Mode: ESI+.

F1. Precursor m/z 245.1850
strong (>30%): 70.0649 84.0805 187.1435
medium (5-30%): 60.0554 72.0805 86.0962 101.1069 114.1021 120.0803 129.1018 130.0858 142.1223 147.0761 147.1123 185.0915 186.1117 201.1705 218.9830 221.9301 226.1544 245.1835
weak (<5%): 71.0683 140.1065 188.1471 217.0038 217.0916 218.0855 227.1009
C12H25N2O3+; most likely C12H24N2O3 as [M+H]+. No structure assigned. Eluted at 6.3 min.
Fragment ions: 245.1835 = precursor; 187.1435 = C9H19N2O2+ loss of C3H6O; 186.1117 = C9H16NO3+ loss of C3H9N; 147.1123 = C6H15N2O2+ loss of C6H10O; 147.0761 = C5H11N2O3+ loss of C7H14; 142.1223 = C8H16NO+; 140.1065 = C8H14NO+; 130.0858 = C6H12NO2+; 129.1018 = C6H13N2O+; 120.0803 = C8H10N+; 101.1069 = C5H13N2+; 86.0962 = C5H12N+; 84.0805 = C5H10N+; 72.0805 = C4H10N+; 70.0649 = C4H8N+

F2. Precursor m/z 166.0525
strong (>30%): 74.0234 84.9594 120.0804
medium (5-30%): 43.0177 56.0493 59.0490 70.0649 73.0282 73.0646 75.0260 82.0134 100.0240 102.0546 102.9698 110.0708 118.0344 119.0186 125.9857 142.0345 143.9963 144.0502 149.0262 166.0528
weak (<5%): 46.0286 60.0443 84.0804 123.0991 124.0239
Likely Methionine sulfoxide, C[S+]([O-])CCC(N)C(=O)O (C5H11NO3S, [M+H]+). Eluted at 6.4 min.

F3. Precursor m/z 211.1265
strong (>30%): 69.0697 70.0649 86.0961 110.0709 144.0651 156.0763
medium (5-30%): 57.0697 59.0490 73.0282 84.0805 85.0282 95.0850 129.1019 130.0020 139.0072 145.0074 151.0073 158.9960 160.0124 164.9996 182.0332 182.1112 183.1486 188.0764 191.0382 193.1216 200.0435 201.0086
Fragments with one fitting formula: 95.0850 C7H11+, 86.0961 C5H12N+, 84.0805 C5H10N+, 70.0649 C4H8N+, 69.0697 C5H9+, 57.0697 C4H9+. Commonly read as 86.0961 (leucine or isoleucine immonium), 84.0805 (lysine or pipecolate immonium), 70.0649 (proline immonium), though other structures fit. No confident formula. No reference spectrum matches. Eluted at 6.4 min.

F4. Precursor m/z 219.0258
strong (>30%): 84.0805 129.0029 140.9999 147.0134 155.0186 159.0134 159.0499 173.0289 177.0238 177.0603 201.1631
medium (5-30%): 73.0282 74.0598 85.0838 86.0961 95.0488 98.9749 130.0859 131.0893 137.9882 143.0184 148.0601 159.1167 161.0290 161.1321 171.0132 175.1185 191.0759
Fragments with one fitting formula: 95.0488 C6H7O+, 74.0598 C3H8NO+, 73.0282 C3H5O2+. No confident formula. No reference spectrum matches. Eluted at 6.4 min.

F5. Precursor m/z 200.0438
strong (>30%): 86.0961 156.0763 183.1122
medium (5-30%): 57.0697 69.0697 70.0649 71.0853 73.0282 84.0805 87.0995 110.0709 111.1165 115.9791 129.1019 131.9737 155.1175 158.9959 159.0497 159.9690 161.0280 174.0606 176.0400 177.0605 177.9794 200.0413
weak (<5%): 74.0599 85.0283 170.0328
No confident formula. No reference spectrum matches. Eluted at 6.4 min.

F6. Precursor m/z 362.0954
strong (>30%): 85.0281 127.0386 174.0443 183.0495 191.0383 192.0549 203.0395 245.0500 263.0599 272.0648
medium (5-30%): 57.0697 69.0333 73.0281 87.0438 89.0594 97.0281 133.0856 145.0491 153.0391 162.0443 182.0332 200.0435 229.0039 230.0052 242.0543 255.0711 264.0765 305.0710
Mass differences fit C6H10O5 to 200.0435, C6H12O6 to 182.0332. Fragments with one fitting formula: 145.0491 C6H9O4+, 133.0856 C6H13O3+, 127.0386 C6H7O3+, 97.0281 C5H5O2+, 89.0594 C4H9O2+, 87.0438 C4H7O2+, 85.0281 C4H5O2+, 73.0281 C3H5O2+, 69.0333 C4H5O+, 57.0697 C4H9+. Commonly read as 89.0594 (polyethylene glycol unit), though other structures fit. No confident formula. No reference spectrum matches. Eluted at 6.4 min.

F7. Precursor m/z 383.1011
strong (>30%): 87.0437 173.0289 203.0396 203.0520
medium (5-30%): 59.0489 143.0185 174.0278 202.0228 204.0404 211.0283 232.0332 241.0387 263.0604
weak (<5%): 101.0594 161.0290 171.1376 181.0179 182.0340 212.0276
Mass differences fit C6H12O6 to 203.0396. Fragments with one fitting formula: 87.0437 C4H7O2+, 59.0489 C3H7O+. No confident formula. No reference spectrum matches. Eluted at 6.4 min.

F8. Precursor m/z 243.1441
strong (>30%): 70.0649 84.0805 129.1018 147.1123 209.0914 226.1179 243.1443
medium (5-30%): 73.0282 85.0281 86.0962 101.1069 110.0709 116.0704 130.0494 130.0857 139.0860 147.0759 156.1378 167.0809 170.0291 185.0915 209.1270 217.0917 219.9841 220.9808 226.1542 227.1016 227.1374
Tentative composition C10H19N4O3+. Class: Carboxylic acids and derivatives. Eluted at 6.4 min.
Fragment ions: 243.1443 = precursor; 226.1179 = C10H16N3O3+ loss of NH3; 185.0915 = C8H13N2O3+ loss of C2H6N2; 167.0809 = C8H11N2O2+ loss of C2H8N2O; 156.1378 = C9H18NO+ loss of CHN3O2; 147.1123 = C6H15N2O2+ loss of C4H4N2O; 147.0759 = C5H11N2O3+ loss of C5H8N2; 139.0860 = C7H11N2O+; 130.0857 = C6H12NO2+; 130.0494 = C5H8NO3+; 129.1018 = C6H13N2O+; 116.0704 = C5H10NO2+; 110.0709 = C5H8N3+; 101.1069 = C5H13N2+; 86.0962 = C5H12N+; 85.0281 = C4H5O2+; 84.0805 = C5H10N+; 73.0282 = C3H5O2+; 70.0649 = C4H8N+

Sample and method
Organism: Archangium primigenium
Mass spectrometer: Orbitrap Fusion
Sample metadata: method: Orbitrap Fusion
Study: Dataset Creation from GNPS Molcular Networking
Keywords: Archangium
MassIVE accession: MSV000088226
